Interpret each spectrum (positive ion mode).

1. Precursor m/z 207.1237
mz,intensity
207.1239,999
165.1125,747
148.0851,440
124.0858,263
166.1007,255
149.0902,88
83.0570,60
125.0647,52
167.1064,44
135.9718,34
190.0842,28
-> Tentative composition C10H15N4O+. This scan alone may not settle the call. Eluted at 8.4 min.

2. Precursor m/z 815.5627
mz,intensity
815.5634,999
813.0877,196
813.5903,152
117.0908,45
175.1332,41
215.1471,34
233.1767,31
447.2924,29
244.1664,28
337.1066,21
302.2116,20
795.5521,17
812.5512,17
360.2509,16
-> Tentative composition C42H82NNaO10P+. The selected precursor is its M+1 isotope peak. Eluted at 8.7 min.

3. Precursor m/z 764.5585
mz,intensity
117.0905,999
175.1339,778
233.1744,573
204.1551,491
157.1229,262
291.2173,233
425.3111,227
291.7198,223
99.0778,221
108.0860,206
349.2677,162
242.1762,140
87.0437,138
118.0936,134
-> Tentative composition C44H79NO7P+. This scan alone may not settle the call. Eluted at 8.6 min.

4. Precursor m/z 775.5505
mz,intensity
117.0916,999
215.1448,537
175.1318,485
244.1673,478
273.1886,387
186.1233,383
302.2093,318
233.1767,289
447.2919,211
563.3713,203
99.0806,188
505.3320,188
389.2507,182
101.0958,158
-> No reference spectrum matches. Formula: undetermined. Fragments with one fitting formula: 117.0916 C6H13O2+, 99.0806 C6H11O+. Eluted at 8.6 min.

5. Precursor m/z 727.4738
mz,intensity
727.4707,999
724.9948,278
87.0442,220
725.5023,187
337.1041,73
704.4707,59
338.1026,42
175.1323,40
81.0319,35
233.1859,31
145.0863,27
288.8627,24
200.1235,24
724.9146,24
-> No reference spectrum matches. Formula: undetermined. Fragments with one fitting formula: 145.0863 C7H13O3+, 87.0442 C4H7O2+. Eluted at 8.6 min.

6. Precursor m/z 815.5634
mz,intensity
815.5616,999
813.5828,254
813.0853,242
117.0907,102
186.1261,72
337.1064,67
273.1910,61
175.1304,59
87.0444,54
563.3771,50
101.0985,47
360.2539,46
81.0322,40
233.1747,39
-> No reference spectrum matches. Formula: undetermined. Fragments with one fitting formula: 87.0444 C4H7O2+. Eluted at 8.7 min.

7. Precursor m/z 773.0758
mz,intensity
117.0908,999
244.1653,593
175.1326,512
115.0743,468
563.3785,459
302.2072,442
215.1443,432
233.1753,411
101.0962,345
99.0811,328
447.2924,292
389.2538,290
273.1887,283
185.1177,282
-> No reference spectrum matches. Formula: undetermined. Fragments with one fitting formula: 101.0962 C6H13O+, 99.0811 C6H11O+. Eluted at 8.6 min.

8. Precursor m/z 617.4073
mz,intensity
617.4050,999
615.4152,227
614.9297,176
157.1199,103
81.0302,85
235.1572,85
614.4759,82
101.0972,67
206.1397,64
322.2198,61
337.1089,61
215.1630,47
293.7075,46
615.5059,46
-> Tentative composition C36H57O8+. This scan alone may not settle the call. Eluted at 8.5 min.

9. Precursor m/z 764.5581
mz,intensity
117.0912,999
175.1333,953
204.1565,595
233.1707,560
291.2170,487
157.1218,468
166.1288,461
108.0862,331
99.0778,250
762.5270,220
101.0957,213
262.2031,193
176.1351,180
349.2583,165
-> Tentative composition C44H79NO7P+. This scan alone may not settle the call. Eluted at 8.6 min.

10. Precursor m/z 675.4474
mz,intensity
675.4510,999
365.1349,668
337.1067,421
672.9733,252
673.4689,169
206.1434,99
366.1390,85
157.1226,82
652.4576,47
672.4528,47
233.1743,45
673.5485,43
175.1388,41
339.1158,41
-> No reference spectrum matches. Formula: undetermined. Fragments with one fitting formula: 157.1226 C9H17O2+. Eluted at 8.8 min.

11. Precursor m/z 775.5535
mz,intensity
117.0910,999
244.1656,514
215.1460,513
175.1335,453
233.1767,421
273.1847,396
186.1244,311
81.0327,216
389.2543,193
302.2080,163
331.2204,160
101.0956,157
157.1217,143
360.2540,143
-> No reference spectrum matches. Formula: undetermined. Fragments with one fitting formula: 117.0910 C6H13O2+. Eluted at 8.5 min.

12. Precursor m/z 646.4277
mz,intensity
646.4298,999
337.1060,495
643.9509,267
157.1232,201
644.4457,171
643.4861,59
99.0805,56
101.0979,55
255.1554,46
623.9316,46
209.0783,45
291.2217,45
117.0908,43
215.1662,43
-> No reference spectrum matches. Formula: undetermined. Fragments with one fitting formula: 99.0805 C6H11O+. Eluted at 8.6 min.

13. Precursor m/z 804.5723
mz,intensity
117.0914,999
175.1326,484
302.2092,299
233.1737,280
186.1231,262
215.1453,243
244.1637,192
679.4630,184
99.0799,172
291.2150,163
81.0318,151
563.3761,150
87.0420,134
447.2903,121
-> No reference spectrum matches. Formula: undetermined. Fragments with one fitting formula: 117.0914 C6H13O2+. Eluted at 8.7 min.

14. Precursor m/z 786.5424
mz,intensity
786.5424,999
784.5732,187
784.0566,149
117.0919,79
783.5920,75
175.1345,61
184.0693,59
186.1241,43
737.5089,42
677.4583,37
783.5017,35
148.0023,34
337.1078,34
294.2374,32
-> Tentative composition C46H77NO7P+. This scan alone may not settle the call. Eluted at 8.5 min.

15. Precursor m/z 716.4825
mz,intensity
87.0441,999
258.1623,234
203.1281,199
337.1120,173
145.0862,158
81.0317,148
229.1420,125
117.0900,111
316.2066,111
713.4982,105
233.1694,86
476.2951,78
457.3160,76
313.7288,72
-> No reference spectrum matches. Formula: undetermined. Fragments with one fitting formula: 145.0862 C7H13O3+, 87.0441 C4H7O2+. Eluted at 8.6 min.

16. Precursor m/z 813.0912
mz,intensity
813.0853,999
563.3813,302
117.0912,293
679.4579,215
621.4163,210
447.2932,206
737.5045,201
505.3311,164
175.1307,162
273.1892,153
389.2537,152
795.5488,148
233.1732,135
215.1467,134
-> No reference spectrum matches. Formula: undetermined. Fragments with one fitting formula: 117.0912 C6H13O2+. Eluted at 8.8 min.

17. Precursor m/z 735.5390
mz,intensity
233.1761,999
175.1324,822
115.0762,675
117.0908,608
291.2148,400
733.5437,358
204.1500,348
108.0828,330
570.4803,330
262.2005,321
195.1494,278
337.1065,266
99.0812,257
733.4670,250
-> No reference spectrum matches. Formula: undetermined. Fragments with one fitting formula: 99.0812 C6H11O+. Eluted at 8.4 min.

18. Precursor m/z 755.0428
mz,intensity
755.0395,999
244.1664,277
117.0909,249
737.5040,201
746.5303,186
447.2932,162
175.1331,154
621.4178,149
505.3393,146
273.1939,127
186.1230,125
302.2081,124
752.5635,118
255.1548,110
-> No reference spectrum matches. Formula: undetermined. Fragments with one fitting formula: 117.0909 C6H13O2+. Eluted at 8.4 min.

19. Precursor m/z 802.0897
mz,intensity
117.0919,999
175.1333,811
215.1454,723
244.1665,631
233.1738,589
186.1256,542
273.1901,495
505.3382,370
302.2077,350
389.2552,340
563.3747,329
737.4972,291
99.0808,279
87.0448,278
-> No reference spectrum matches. Formula: undetermined. Fragments with one fitting formula: 99.0808 C6H11O+, 87.0448 C4H7O2+. Eluted at 8.8 min.

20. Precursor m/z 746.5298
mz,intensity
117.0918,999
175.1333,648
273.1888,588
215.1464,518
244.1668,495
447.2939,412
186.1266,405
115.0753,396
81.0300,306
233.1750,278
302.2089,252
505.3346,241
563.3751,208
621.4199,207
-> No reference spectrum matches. Formula: undetermined. Fragments with one fitting formula: 117.0918 C6H13O2+, 115.0753 C6H11O2+. Eluted at 8.4 min.

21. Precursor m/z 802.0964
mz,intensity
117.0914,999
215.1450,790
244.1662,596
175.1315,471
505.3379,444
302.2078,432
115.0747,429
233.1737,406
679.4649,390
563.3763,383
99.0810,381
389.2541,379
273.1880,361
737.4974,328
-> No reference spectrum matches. Formula: undetermined. Fragments with one fitting formula: 117.0914 C6H13O2+, 99.0810 C6H11O+. Eluted at 8.8 min.

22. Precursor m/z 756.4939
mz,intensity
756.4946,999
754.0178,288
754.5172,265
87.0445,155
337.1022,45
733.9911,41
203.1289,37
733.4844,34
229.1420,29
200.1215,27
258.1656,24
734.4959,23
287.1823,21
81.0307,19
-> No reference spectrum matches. Formula: undetermined. Fragments with one fitting formula: 87.0445 C4H7O2+. Eluted at 8.7 min.

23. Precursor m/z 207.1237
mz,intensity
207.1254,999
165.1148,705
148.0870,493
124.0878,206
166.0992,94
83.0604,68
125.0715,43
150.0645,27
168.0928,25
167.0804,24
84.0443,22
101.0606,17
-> Likely formula C10H14N4O ([M+H]+, ion C10H15N4O+). Eluted at 8.7 min.

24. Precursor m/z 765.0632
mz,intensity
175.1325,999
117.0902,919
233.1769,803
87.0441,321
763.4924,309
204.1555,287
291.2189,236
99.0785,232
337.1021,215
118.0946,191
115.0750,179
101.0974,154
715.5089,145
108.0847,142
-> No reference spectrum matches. Formula: undetermined. Fragments with one fitting formula: 87.0441 C4H7O2+. Eluted at 8.5 min.

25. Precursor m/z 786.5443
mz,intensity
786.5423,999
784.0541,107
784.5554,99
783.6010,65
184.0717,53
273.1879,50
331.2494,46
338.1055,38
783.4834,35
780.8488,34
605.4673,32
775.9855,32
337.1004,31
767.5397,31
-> Tentative composition C46H77NO7P+. Eluted at 8.5 min.

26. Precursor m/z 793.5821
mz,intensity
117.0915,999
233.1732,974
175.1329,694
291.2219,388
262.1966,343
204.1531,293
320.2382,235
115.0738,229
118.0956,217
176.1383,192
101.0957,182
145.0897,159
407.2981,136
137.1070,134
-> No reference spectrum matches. Formula: undetermined. Fragments with one fitting formula: 137.1070 C8H13N2+, 117.0915 C6H13O2+. Eluted at 8.7 min.

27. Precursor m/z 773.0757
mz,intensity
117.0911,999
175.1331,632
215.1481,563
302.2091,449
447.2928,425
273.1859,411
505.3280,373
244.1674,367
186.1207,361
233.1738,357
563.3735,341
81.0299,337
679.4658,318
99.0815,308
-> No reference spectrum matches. Formula: undetermined. Fragments with one fitting formula: 117.0911 C6H13O2+. Eluted at 8.6 min.

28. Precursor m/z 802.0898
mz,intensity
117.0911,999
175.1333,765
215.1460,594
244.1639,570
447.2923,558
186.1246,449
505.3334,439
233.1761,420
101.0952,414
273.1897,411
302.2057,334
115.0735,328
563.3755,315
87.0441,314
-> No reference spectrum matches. Formula: undetermined. Fragments with one fitting formula: 117.0911 C6H13O2+, 87.0441 C4H7O2+. Eluted at 8.8 min.

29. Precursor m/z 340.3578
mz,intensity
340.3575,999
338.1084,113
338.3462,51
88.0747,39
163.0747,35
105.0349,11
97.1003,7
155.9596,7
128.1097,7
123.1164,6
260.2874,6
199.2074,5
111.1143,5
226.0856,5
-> Ion formula C22H46NO+; adduct and structure open. This scan alone may not settle the call. Eluted at 8.6 min.

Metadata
Source: Homo sapiens
Mass spectrometer: maXis
Study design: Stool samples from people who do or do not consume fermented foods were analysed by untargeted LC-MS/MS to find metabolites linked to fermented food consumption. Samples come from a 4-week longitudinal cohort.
Sample: material: feces
Title: Danone fermentation study
